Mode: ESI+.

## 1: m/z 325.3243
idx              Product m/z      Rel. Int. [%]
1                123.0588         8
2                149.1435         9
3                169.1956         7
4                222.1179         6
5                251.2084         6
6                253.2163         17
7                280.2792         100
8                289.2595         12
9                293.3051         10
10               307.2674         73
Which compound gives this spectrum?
Ion formula probably C20H41N2O+. Observed at 27.3 min.

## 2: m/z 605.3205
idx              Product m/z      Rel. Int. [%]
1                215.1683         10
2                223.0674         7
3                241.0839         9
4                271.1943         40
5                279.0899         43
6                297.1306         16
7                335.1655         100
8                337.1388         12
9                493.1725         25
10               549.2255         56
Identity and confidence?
Composition C33H51O6P2+; not identified further. This scan alone may not settle the call. Observed at 27.6 min.

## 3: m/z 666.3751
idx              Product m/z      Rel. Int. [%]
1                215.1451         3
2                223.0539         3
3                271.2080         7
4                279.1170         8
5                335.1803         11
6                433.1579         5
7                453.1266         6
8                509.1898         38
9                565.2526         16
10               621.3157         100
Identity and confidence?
Neutral losses: C2H7N to 621.3157. Ranked ion formulas (unconfirmed): C35H58NO7P2+ (score 0.40, explains 100%). Observed at 27.8 min.

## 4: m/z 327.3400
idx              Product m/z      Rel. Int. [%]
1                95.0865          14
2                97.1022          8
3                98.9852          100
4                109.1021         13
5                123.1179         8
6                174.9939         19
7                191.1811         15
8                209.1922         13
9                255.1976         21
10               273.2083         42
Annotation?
Ion formula probably C20H43N2O+. The call may need more than this one scan. Observed at 28.0 min.

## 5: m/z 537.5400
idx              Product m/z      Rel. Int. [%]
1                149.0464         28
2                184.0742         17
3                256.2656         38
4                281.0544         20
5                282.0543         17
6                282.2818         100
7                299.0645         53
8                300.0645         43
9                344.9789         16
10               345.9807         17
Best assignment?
Unknown. Observed at 28.1 min.

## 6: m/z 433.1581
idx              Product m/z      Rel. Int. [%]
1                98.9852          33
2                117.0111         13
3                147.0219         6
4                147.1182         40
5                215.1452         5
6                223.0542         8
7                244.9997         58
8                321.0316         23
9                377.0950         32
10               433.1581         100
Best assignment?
Neutral losses: C4H8 to 377.0950. Small ions: 147.1182 C11H15+. Ranked ion formulas (unconfirmed): C24H27NaO4P+ (score 0.10, explains 94%). Observed at 28.2 min.

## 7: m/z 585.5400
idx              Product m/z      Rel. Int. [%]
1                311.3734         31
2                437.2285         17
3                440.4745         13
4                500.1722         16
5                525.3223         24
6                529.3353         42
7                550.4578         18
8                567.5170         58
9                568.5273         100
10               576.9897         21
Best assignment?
Ion formula probably C36H70N2NaO2+. Another ion of the same compound would help confirm this. Observed at 28.6 min.

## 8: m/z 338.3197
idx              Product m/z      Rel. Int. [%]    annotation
1                240.2318         8
2                254.2991         8
3                278.2628         6
4                279.1815         5
5                282.2038         7
6                296.3256         7
7                303.2639         47
8                310.1467         5
9                320.3524         45
10               321.2939         100              C20H37N2O+ (loss of NH3)
What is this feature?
Ion formula probably C20H40N3O+. (p = 0.59). Observed at 28.8 min.

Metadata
Organism: Mus musculus
Acquired on: LTQ Orbitrap Velos
Study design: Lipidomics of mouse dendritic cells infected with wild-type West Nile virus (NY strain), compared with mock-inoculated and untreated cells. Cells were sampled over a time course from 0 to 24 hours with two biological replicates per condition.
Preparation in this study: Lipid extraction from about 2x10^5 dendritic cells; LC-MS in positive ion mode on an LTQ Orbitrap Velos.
This injection: time: 24 h; material: dendritic cells; method: lipidomics, positive mode, LTQ Orbitrap Velos; treatment: mock inoculum
Data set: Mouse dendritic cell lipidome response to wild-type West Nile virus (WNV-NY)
